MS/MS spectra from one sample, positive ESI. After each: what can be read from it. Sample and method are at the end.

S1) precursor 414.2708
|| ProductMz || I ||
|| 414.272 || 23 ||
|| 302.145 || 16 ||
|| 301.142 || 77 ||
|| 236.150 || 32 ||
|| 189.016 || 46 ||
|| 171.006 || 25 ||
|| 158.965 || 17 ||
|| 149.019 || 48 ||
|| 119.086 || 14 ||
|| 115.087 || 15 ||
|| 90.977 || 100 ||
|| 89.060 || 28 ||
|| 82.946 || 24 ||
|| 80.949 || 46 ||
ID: By mass alone: 119.086 C9H11+, 115.087 C5H11N2O+, 89.060 C4H9O2+. Commonly read as 89.060 (polyethylene glycol unit), though other structures fit. No formula scored well. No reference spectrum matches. RT 1146 s.

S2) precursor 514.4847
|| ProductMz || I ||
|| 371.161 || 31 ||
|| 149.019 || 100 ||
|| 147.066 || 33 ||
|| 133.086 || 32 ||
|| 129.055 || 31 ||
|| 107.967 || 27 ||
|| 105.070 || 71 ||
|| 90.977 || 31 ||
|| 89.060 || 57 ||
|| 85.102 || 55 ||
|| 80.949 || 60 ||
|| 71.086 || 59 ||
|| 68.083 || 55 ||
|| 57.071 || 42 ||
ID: By mass alone: 129.055 C6H9O3+, 105.070 C8H9+, 89.060 C4H9O2+, 85.102 C6H13+, 71.086 C5H11+, 57.071 C4H9+. Commonly read as 89.060 (polyethylene glycol unit), though other structures fit. No formula scored well. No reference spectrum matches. RT 940 s.

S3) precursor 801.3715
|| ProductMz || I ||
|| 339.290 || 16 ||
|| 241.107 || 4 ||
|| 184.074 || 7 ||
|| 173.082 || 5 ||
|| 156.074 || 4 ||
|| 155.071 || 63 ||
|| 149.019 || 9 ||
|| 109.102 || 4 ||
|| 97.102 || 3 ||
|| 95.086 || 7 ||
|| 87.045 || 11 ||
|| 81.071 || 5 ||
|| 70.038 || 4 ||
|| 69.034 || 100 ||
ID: By mass alone: 95.086 C7H11+, 87.045 C4H7O2+, 69.034 C4H5O+. No formula scored well. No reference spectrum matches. RT 852 s.

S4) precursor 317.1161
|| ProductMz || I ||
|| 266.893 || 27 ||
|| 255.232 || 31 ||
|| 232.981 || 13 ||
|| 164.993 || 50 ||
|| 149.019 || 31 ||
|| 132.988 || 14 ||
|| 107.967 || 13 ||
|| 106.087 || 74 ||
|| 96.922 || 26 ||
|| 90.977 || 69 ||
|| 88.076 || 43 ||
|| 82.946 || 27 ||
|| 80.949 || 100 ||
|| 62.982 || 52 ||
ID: By mass alone: 106.087 C4H12NO2+, 88.076 C4H10NO+. No formula scored well. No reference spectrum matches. RT 766 s.

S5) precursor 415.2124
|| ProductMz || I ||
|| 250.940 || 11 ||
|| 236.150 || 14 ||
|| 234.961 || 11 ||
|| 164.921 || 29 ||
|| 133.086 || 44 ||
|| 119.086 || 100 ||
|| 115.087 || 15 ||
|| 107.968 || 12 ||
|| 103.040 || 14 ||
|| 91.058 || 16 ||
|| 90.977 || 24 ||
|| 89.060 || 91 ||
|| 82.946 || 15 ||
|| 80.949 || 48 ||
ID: Best ion formula, uncertain: C24H31O6+. Confidence 0.66. RT 1249 s.
Peak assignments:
103.040: C4H7O3+
119.086: C9H11+
Chance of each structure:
Schizandrin, COc1cc2c(c(OC)c1OC)-c1c(cc(OC)c(OC)c1OC)CC(C)(O)C(C)C2 as [M+H-H2O]+: 0.28
Dimethyldibenzylidene sorbitol, Cc1ccc(C2OC3COC(c4ccc(C)c(C)c4)OC3C(C(O)CO)O2)cc1C as [M+H]+: 0.10
CCc1ccc(C2OC3COC(c4ccc(CC)cc4)OC3C(C(O)CO)O2)cc1 as [M+H]+: 0.05
none of these: 0.57

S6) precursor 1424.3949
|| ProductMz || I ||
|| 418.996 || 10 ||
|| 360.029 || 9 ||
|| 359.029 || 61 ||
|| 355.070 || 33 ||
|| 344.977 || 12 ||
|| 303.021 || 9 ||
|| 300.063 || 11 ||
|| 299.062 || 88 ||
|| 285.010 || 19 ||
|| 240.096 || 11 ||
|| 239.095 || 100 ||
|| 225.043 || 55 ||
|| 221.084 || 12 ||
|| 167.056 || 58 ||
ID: Reads as siloxane background ion. Confidence 0.95. RT 682 s.

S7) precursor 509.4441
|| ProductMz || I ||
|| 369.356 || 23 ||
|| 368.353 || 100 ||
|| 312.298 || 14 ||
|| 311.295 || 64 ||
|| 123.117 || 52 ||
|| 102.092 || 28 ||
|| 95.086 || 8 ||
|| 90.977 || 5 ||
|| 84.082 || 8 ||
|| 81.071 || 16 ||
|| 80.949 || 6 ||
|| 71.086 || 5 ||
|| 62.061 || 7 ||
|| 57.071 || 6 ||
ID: By mass alone: 102.092 C5H12NO+, 95.086 C7H11+, 84.082 C5H10N+, 81.071 C6H9+, 71.086 C5H11+, 62.061 C2H8NO+, 57.071 C4H9+. No formula scored well. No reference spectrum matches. RT 650 s.

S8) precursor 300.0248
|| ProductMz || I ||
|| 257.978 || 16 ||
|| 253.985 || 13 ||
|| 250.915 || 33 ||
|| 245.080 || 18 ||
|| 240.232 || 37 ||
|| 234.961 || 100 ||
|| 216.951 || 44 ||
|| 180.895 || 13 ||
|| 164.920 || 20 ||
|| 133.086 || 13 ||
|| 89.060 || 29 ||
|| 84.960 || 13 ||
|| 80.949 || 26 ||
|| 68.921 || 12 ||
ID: Reads as inorganic or metal-containing ion. A better scan would help confirm this. Confidence 0.78. RT 1260 s.

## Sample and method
Sample origin: Mus musculus
Mass spectrometer: Q Exactive Plus
Material: cells
Treatment: imidacloprid
Strain: Neuro-2a
Study: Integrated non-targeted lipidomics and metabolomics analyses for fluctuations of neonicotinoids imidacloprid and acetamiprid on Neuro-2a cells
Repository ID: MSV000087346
